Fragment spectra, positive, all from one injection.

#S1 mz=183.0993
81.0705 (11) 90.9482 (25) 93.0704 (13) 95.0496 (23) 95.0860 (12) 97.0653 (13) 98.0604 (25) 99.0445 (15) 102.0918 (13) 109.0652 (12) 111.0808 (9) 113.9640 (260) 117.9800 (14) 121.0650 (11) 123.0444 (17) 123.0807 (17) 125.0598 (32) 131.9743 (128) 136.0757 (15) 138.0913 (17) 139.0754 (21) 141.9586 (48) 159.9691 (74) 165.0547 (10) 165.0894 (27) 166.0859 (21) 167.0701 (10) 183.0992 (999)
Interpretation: Ion formula probably C6H11N6O+. A better scan would help confirm this. tR 0.9 min.

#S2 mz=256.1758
89.0602 (999)(C4H9O2+ from *CCOCCO) 90.0635 (57) 123.1183 (37) 133.0860 (666)(C6H13O3+ from *CCOCCOCCO) 134.0895 (48) 140.0682 (486) 151.0965 (74)(C6H15O4+ from *OCCOCCOCCO) 177.1120 (109)(C8H17O4+ from *CCOCCOCCOCCO) 195.1256 (39) 215.0399 (40) 239.1270 (59) 239.1487 (799)(C10H23O6+ loss of NH3) 240.1566 (107)
Interpretation: Likely pentaethylene glycol, OCCOCCOCCOCCOCCO (C10H22O6, [M+NH4]+). tR 0.9 min.
Ranked candidates for C10H22O6 [M+NH4]+: 82% pentaethylene glycol, OCCOCCOCCOCCOCCO | 18% something else

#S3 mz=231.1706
84.0457 (52) 85.0290 (105)(C4H5O2+ loss of C7H18N2O) 86.0969 (999)(C5H12N+ loss of C6H11NO3) 87.1012 (79) 94.0666 (31) 95.0506 (35) 95.0619 (32) 97.0662 (65) 118.0863 (68)(C5H12NO2+ loss of C6H11NO) 128.9524 (37) 132.1019 (146)(C6H14NO2+ loss of C5H9NO) 144.1037 (32) 161.9628 (34) 173.0832 (30) 184.1189 (44) 185.1646 (71)(C10H21N2O+ loss of CH2O2) 188.1179 (63) 203.0254 (32) 215.0398 (34) 231.1704 (143)(precursor)
Interpretation: C11H23N2O3+; most likely C11H22N2O3 as [M+H]+. No structure assigned. A better scan would help confirm this. tR 0.9 min.

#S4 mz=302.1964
81.0712 (84) 84.0814 (68)(C5H10N+) 86.0969 (181)(C5H12N+) 102.0917 (999)(C5H12NO+) 103.0962 (59) 110.0729 (39) 116.0723 (31) 123.0443 (135)(C7H7O2+ loss of C8H21NO3) 123.1170 (280)(C9H15+ loss of C6H13NO5) 124.1216 (36) 127.0518 (41) 128.1085 (33) 132.1020 (78)(C6H14NO2+ loss of C9H14O3) 137.0613 (76) 139.0393 (77)(C7H7O3+ loss of C8H21NO2) 143.1200 (46) 145.0628 (42) 147.0439 (74)(C9H7O2+ loss of C6H21NO3) 151.0389 (377)(C8H7O3+ loss of C7H21NO2) 159.1150 (92) 165.0569 (71) 173.0592 (44) 181.0520 (46) 187.1107 (34) 189.1258 (33) 193.0519 (39) 240.1347 (59) 302.1956 (799)(precursor)
Interpretation: Tentatively CC1(C)CC(OC(=O)CCC(=O)O)CC(C)(C)N1CCO (C15H27NO5, [M+H]+). tR 0.9 min.
Ranked candidates for C15H27NO5 [M+H]+: 69% CC1(C)CC(OC(=O)CCC(=O)O)CC(C)(C)N1CCO | 31% something else

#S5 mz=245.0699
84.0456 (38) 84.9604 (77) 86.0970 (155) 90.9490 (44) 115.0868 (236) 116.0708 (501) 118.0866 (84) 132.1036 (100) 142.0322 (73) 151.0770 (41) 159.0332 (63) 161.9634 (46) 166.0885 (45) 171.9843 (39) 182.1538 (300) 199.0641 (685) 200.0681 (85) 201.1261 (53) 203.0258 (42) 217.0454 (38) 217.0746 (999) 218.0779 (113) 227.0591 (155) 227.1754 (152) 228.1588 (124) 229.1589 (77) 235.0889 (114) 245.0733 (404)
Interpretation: Reads as metal adduct ion. A better scan would help confirm this. tR 0.9 min.

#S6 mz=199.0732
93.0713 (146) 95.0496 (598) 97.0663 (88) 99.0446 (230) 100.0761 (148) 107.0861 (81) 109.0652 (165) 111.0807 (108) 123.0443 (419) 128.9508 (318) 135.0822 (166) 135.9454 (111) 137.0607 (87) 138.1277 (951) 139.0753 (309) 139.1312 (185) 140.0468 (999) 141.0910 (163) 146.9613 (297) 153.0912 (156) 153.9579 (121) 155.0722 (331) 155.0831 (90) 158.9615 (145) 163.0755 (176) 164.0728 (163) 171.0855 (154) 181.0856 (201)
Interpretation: Ion formula C11H12NaO2+; adduct and structure open. This ion alone may not settle the call. Some main peaks are unassigned, so the spectrum may be mixed. tR 0.9 min.

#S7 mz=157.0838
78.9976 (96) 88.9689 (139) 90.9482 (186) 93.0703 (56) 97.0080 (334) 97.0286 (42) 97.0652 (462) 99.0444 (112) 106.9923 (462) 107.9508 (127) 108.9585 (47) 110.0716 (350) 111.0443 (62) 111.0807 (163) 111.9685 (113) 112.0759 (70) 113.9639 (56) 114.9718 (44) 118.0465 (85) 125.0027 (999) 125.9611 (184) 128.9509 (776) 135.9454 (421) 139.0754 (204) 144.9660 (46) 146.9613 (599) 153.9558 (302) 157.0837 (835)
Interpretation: Ion formula probably C6H14NaO3+. The call may need more than this one scan. Some main peaks are unassigned, so the spectrum may be mixed. tR 0.9 min.

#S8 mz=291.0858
84.0458 (147) 86.0978 (85) 95.0505 (37) 106.0512 (39) 110.0724 (32) 116.0721 (107) 123.0442 (464)(C7H7O2+ loss of C8H8O4) 131.0831 (98) 132.1033 (74) 136.0757 (250) 139.0389 (999)(C7H7O3+ loss of C8H8O3) 140.0444 (96) 147.0458 (175) 151.0396 (40) 159.0783 (83) 161.0612 (64) 165.0546 (265)(C9H9O3+ loss of C6H6O3) 182.0839 (202) 207.0654 (134)(C11H11O4+ loss of C4H4O2) 247.1075 (203) 251.1037 (37) 267.9936 (38) 275.1063 (33) 291.0881 (153)(precursor)
Interpretation: Tentatively epicatechin, Oc1cc(O)c2c(c1)OC(c1ccc(O)c(O)c1)C(O)C2 (C15H14O6, [M+H]+). tR 0.9 min.
Ranked candidates for C15H14O6 [M+H]+: 59% epicatechin, Oc1cc(O)c2c(c1)OC(c1ccc(O)c(O)c1)C(O)C2 | 3% Oc1cc(O)c(CC2OC2c2ccc(O)c(O)c2)c(O)c1 | 3% 2-(2,3-dihydroxyphenyl)-3,4-dihydro-2H-chromene-3,5,7-triol, Oc1cc(O)c2c(c1)OC(c1cccc(O)c1O)C(O)C2 | 35% something else

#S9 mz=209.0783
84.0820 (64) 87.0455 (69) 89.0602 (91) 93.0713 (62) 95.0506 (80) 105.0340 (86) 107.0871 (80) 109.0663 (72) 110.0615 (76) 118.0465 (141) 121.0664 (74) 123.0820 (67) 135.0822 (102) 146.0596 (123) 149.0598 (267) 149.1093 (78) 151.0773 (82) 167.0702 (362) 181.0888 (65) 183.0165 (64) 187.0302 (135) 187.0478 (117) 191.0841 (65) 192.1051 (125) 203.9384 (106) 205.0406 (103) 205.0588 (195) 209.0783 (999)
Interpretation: Low-mass fragments fit 89.0602 C4H9O2+. Possible markers: 89.0602 (polyethylene glycol unit). tR 0.9 min.

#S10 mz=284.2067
89.0602 (525)(C4H9O2+ loss of C8H21NO4) 110.0717 (30) 133.0860 (484)(C6H13O3+ loss of C6H17NO3) 134.0910 (39) 151.0986 (43) 177.1121 (88) 195.1224 (32) 217.0781 (32) 239.1488 (999)(C10H23O6+ loss of C2H7N) 240.1522 (146) 245.0696 (33) 284.2072 (35)(precursor)
Interpretation: Tentatively 3,6,9,12,15-Pentaoxaheptadecan-1-ol, CCOCCOCCOCCOCCOCCO (C12H26O6, [M+NH4]+). Likely class: Organooxygen compounds. tR 1.0 min.
Ranked candidates for C12H26O6 [M+NH4]+: 54% 3,6,9,12,15-Pentaoxaheptadecan-1-ol, CCOCCOCCOCCOCCOCCO | 46% something else

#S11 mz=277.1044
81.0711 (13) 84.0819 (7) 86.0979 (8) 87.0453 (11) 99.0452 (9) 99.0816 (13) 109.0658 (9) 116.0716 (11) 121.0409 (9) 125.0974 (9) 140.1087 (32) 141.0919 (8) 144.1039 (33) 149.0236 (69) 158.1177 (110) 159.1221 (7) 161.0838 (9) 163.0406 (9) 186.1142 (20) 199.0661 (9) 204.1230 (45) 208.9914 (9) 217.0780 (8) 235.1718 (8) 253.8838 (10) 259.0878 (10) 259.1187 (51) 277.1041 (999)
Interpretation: Ion formula C10H22KO6+; adduct and structure open. This ion alone may not settle the call. tR 1.0 min.

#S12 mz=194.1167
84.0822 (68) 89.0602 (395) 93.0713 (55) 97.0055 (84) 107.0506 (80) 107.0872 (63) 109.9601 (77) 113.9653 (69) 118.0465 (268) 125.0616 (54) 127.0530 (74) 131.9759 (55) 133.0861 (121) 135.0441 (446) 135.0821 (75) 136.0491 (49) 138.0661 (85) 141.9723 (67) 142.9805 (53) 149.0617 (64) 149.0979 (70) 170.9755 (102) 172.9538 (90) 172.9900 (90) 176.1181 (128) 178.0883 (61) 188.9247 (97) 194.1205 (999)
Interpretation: Losses from the precursor: C3H9N to 135.0441. Low-mass fragments fit 138.0661 C6H8N3O+, 133.0861 C6H13O3+, 89.0602 C4H9O2+. Possible markers: 133.0861 (polyethylene glycol unit), 89.0602 (polyethylene glycol unit). tR 1.0 min.

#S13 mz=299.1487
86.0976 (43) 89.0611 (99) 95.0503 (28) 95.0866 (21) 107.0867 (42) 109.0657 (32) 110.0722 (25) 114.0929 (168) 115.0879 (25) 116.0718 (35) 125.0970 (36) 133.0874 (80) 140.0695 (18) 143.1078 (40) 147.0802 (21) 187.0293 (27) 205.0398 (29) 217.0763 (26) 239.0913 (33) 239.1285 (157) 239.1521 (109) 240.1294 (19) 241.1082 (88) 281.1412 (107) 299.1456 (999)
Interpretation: Losses from the precursor: C2H4O2 to 239.1285. Low-mass fragments fit 125.0970 C8H13O+, 109.0657 C7H9O+. tR 1.0 min.

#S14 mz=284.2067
89.0602 (513)(C4H9O2+ loss of C8H21NO4) 133.0860 (446)(C6H13O3+ loss of C6H17NO3) 134.0893 (34) 151.0966 (51)(C6H15O4+ loss of C6H15NO2) 177.1121 (85) 195.1224 (41)(C8H19O5+ loss of C4H11NO) 239.1488 (999)(C10H23O6+ loss of C2H7N) 240.1523 (122)
Interpretation: Tentatively 3,6,9,12,15-Pentaoxaheptadecan-1-ol, CCOCCOCCOCCOCCOCCO (C12H26O6, [M+NH4]+). tR 1.0 min.
Ranked candidates for C12H26O6 [M+NH4]+: 55% 3,6,9,12,15-Pentaoxaheptadecan-1-ol, CCOCCOCCOCCOCCOCCO | 45% something else

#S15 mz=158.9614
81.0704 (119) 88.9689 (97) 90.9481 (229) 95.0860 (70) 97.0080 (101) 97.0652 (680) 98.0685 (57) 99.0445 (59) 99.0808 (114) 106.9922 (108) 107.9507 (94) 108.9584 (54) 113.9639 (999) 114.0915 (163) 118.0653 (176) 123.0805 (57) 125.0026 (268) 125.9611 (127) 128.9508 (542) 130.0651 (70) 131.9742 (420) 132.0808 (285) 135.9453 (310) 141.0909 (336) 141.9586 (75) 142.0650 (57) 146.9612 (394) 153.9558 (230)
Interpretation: Probably not a sample metabolite as such: iron adduct ion, FeC3H5NO3+. tR 1.0 min.

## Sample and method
Sample origin: Homo sapiens
Mass spectrometer: Q Exactive
Preparation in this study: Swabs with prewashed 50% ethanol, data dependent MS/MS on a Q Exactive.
Extract: 50% ethanol swab
Material: skin or object surface swab
Study: MS Group 4 Person 4.1 through 4.4
Repository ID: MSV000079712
